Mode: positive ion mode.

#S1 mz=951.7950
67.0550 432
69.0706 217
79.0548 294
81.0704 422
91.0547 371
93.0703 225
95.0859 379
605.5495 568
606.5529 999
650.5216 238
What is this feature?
Fragments with one fitting formula: 95.0859 C7H11+, 93.0703 C7H9+, 91.0547 C7H7+, 81.0704 C6H9+, 79.0548 C6H7+, 69.0706 C5H9+, 67.0550 C5H7+. The spectrum may be mixed. Elutes at 16.2 min. Collision energy 40.

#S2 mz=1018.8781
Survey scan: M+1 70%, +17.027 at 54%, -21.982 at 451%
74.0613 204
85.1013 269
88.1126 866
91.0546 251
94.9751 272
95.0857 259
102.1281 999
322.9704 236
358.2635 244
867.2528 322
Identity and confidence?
Ion formula probably C66H116NO6+. This scan alone may not settle the call. Elutes at 16.2 min. Collision energy 40.
Peaks: 95.0857 C7H11+; 91.0546 C7H7+; 85.1013 C6H13+

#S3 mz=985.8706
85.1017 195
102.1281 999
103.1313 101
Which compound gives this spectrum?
Fragments with one fitting formula: 102.1281 C6H16N+, 85.1017 C6H13+. The spectrum may be mixed. Elutes at 16.2 min. Collision energy 40.

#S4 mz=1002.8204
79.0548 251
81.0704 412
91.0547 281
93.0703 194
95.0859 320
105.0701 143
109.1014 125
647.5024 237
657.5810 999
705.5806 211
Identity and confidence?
Fragments with one fitting formula: 109.1014 C8H13+, 105.0701 C8H9+, 95.0859 C7H11+, 93.0703 C7H9+, 91.0547 C7H7+, 81.0704 C6H9+, 79.0548 C6H7+. The spectrum may be mixed. Elutes at 16.2 min. Collision energy 40.

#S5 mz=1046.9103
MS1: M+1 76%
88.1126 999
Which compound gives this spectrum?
Ion formula probably C68H120NO6+. Elutes at 16.2 min. Collision energy 40.

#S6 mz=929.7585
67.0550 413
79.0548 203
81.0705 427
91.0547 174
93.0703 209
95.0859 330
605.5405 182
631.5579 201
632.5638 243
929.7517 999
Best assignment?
Fragments with one fitting formula: 95.0859 C7H11+, 93.0703 C7H9+, 91.0547 C7H7+, 81.0705 C6H9+, 79.0548 C6H7+, 67.0550 C5H7+. The spectrum may be mixed. Elutes at 16.2 min. Collision energy 40.

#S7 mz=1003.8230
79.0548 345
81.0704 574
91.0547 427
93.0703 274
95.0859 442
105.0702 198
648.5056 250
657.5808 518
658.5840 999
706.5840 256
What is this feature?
Fragments with one fitting formula: 105.0702 C8H9+, 95.0859 C7H11+, 93.0703 C7H9+, 91.0547 C7H7+, 81.0704 C6H9+, 79.0548 C6H7+. The spectrum may be mixed. Elutes at 16.2 min. Collision energy 40.

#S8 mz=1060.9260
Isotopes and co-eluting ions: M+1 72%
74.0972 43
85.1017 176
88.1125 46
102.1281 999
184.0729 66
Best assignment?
Ion formula probably C69H122NO6+. The call may need more than this one scan. Elutes at 16.2 min. Collision energy 40.
Peaks: 85.1017 C6H13+

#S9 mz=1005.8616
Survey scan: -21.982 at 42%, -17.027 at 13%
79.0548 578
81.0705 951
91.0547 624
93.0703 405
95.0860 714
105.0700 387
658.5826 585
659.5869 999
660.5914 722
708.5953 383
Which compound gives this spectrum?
Ion formula probably C65H114NO6+. The selected precursor is its M+1 isotope peak. Elutes at 16.2 min. Collision energy 40.

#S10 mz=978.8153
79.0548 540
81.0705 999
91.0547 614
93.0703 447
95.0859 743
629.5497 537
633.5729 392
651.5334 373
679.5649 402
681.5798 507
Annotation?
Fragments with one fitting formula: 95.0859 C7H11+, 93.0703 C7H9+, 91.0547 C7H7+, 81.0705 C6H9+, 79.0548 C6H7+. The spectrum may be mixed. Elutes at 16.2 min. Collision energy 40.

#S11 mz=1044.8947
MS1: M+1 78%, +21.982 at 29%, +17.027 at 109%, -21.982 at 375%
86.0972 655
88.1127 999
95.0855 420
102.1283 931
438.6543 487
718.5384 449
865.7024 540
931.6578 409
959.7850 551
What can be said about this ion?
Ion formula probably C68H118NO6+. Elutes at 16.2 min. Collision energy 40.
Peaks: 718.5384 C46H72NO5+; 95.0855 C7H11+

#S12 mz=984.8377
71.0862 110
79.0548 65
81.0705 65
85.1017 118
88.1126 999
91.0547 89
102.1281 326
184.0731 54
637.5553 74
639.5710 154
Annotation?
Ion formula probably C60H115KNO6+. Another ion of the same compound would help confirm this. The spectrum may be mixed. Elutes at 16.2 min. Collision energy 40.
Peaks: 637.5553 C38H78KO4+; 184.0731 C7H15KNO2+; 102.1281 C6H16N+; 91.0547 C7H7+; 88.1126 C5H14N+; 85.1017 C6H13+; 81.0705 C6H9+; 79.0548 C6H7+; 71.0862 C5H11+

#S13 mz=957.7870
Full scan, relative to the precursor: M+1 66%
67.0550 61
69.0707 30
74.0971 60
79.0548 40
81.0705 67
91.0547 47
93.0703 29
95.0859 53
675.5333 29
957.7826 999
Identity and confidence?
Fragments with one fitting formula: 95.0859 C7H11+, 93.0703 C7H9+, 91.0547 C7H7+, 81.0705 C6H9+, 79.0548 C6H7+, 74.0971 C4H12N+, 69.0707 C5H9+, 67.0550 C5H7+. Elutes at 16.3 min. Collision energy 40.

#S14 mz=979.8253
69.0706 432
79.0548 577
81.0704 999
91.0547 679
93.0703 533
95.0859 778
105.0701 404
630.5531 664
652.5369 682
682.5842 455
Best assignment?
Fragments with one fitting formula: 105.0701 C8H9+, 95.0859 C7H11+, 93.0703 C7H9+, 91.0547 C7H7+, 81.0704 C6H9+, 79.0548 C6H7+, 69.0706 C5H9+. The spectrum may be mixed. Elutes at 16.3 min. Collision energy 40.

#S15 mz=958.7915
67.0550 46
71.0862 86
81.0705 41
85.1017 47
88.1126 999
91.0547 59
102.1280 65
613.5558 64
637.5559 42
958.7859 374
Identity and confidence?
Ion formula probably C61H106NaO6+. The selected precursor is its M+1 isotope peak. The spectrum may be mixed. Elutes at 16.3 min. Collision energy 40.

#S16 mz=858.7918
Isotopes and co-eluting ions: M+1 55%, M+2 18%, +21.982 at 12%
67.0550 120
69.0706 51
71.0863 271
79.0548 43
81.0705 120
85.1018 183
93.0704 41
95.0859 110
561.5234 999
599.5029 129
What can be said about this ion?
Ion formula probably C55H104NO5+. Elutes at 16.3 min. Collision energy 40.
Peaks: 561.5234 C37H69O3+; 95.0859 C7H11+; 93.0704 C7H9+; 85.1018 C6H13+; 81.0705 C6H9+; 79.0548 C6H7+; 71.0863 C5H11+; 69.0706 C5H9+; 67.0550 C5H7+

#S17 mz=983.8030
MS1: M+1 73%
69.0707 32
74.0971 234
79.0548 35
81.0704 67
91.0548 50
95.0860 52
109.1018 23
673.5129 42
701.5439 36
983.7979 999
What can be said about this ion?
Fragments with one fitting formula: 109.1018 C8H13+, 95.0860 C7H11+, 91.0548 C7H7+, 81.0704 C6H9+, 79.0548 C6H7+, 74.0971 C4H12N+, 69.0707 C5H9+. Elutes at 16.3 min. Collision energy 40.

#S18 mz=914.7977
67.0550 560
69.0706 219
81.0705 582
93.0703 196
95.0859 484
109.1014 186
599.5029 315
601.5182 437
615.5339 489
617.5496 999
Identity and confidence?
Ion formula probably C58H106NO6+. The spectrum may be mixed. Elutes at 16.3 min. Collision energy 40.

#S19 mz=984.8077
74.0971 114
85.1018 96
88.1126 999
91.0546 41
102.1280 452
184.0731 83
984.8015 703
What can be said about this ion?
Ion formula C63H108NaO6+; adduct and structure open. The selected precursor is its M+1 isotope peak. The spectrum may be mixed. Elutes at 16.3 min. Collision energy 40.

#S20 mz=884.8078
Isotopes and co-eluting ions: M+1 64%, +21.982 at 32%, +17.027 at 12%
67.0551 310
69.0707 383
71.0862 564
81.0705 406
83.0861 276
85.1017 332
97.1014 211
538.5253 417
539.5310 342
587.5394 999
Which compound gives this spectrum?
Ion formula C57H106NO5+; adduct and structure open. This scan alone may not settle the call. Elutes at 16.3 min. Collision energy 40.
Peaks: 587.5394 C39H71O3+; 97.1014 C7H13+; 85.1017 C6H13+; 83.0861 C6H11+; 81.0705 C6H9+; 71.0862 C5H11+; 69.0707 C5H9+; 67.0551 C5H7+

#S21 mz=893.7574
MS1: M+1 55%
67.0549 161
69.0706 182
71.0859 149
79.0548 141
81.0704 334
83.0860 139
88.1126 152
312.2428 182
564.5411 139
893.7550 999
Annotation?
Ion formula probably C56H102NaO6+. Elutes at 16.3 min. Collision energy 40.
Peaks: 893.7550 C56H102NaO6+ precursor; 312.2428 C20H33NaO+•; 83.0860 C6H11+; 81.0704 C6H9+; 79.0548 C6H7+; 71.0859 C5H11+; 69.0706 C5H9+; 67.0549 C5H7+

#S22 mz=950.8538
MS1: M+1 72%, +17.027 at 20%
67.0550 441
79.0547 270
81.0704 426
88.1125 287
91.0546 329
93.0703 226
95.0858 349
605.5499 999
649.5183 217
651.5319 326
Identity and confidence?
Fragments with one fitting formula: 95.0858 C7H11+, 93.0703 C7H9+, 91.0546 C7H7+, 88.1125 C5H14N+, 81.0704 C6H9+, 79.0547 C6H7+, 67.0550 C5H7+. Elutes at 16.3 min. Collision energy 40.

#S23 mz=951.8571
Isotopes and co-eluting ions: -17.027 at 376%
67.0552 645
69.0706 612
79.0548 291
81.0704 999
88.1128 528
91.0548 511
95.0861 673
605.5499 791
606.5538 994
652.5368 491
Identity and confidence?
Fragments with one fitting formula: 95.0861 C7H11+, 91.0548 C7H7+, 88.1128 C5H14N+, 81.0704 C6H9+, 79.0548 C6H7+, 69.0706 C5H9+, 67.0552 C5H7+. Elutes at 16.3 min. Collision energy 40.

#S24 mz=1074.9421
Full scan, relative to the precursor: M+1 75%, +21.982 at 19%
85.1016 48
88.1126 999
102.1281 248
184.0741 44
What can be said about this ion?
Fragments with one fitting formula: 102.1281 C6H16N+, 88.1126 C5H14N+. Elutes at 16.3 min. Collision energy 40.

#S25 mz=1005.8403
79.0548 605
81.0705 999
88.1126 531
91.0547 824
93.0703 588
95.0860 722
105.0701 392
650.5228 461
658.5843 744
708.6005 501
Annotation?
Fragments with one fitting formula: 105.0701 C8H9+, 95.0860 C7H11+, 93.0703 C7H9+, 91.0547 C7H7+, 88.1126 C5H14N+, 81.0705 C6H9+, 79.0548 C6H7+. The spectrum may be mixed. Elutes at 16.3 min. Collision energy 40.

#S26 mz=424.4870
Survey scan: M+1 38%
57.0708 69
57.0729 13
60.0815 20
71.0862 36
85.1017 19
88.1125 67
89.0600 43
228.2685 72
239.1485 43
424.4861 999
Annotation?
Ion formula probably C29H62N+. This scan alone may not settle the call. Elutes at 16.3 min. Collision energy 40.
Peaks: 424.4861 C29H62N+ precursor; 228.2685 C15H34N+ (C14H28 lost); 88.1125 C5H14N+; 85.1017 C6H13+; 71.0862 C5H11+; 60.0815 C3H10N+; 57.0708 C4H9+

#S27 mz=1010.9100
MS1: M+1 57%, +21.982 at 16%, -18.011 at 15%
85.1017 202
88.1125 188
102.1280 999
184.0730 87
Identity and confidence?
Ion formula C65H120NO6+; adduct and structure open. This scan alone may not settle the call. Elutes at 16.3 min. Collision energy 40.
Peaks: 85.1017 C6H13+

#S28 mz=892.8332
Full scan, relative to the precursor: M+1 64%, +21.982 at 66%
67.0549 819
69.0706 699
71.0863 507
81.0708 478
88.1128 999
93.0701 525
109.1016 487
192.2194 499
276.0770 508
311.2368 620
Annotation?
Ion formula probably C56H110NO6+. Elutes at 16.3 min. Collision energy 40.
Peaks: 311.2368 C22H31O+; 109.1016 C8H13+; 93.0701 C7H9+; 81.0708 C6H9+; 71.0863 C5H11+; 69.0706 C5H9+; 67.0549 C5H7+

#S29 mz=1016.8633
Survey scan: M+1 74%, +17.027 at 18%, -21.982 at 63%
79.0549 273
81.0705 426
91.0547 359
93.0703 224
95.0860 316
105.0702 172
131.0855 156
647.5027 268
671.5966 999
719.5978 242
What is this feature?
C66H114NO6+; most likely C66H110O6 as [M+NH4]+. No structure assigned. Elutes at 16.4 min. Collision energy 40.
Peaks: 719.5978 C48H79O4+; 671.5966 C44H79O4+; 647.5027 C43H67O4+; 131.0855 C10H11+; 105.0702 C8H9+; 95.0860 C7H11+; 93.0703 C7H9+; 91.0547 C7H7+; 81.0705 C6H9+; 79.0549 C6H7+

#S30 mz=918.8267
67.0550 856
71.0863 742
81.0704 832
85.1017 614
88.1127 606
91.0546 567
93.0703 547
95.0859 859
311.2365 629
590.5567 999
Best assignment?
Ion formula probably C58H110NO6+. The selected precursor is its M+2 isotope peak. The spectrum may be mixed. Elutes at 16.4 min. Collision energy 40.

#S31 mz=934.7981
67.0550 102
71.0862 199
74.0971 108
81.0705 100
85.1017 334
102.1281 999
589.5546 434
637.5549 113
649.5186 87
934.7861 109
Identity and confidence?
Fragments with one fitting formula: 102.1281 C6H16N+, 85.1017 C6H13+, 81.0705 C6H9+, 74.0971 C4H12N+, 71.0862 C5H11+, 67.0550 C5H7+. The spectrum may be mixed. Elutes at 16.4 min. Collision energy 40.

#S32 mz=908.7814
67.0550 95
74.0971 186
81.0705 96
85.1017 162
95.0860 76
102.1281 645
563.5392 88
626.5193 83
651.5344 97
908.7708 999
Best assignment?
Ion formula C57H104NaO6+; adduct and structure open. The selected precursor is its M+1 isotope peak. The spectrum may be mixed. Elutes at 16.4 min. Collision energy 40.

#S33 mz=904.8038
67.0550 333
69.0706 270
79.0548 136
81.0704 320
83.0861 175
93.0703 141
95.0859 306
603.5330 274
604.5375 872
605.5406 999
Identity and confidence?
Fragments with one fitting formula: 95.0859 C7H11+, 93.0703 C7H9+, 83.0861 C6H11+, 81.0704 C6H9+, 79.0548 C6H7+, 69.0706 C5H9+, 67.0550 C5H7+. The spectrum may be mixed. Elutes at 16.4 min. Collision energy 40.

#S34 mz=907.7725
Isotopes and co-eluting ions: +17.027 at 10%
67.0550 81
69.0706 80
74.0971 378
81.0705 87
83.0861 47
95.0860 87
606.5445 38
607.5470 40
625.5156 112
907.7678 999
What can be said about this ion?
Fragments with one fitting formula: 95.0860 C7H11+, 83.0861 C6H11+, 81.0705 C6H9+, 74.0971 C4H12N+, 69.0706 C5H9+, 67.0550 C5H7+. Elutes at 16.4 min. Collision energy 40.

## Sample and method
Organism or sample type: Mus musculus
Mass spectrometer: Thermo Q Exactive Plus Orbitrap
Time: 3 days post-surgery
Genotype: Fgf21 floxed control (wild type)
Treatment: sham surgery (control)
Method: positive ion mode, reversed phase C18
Material: heart
Run details: timepoint: 3 Days
Project: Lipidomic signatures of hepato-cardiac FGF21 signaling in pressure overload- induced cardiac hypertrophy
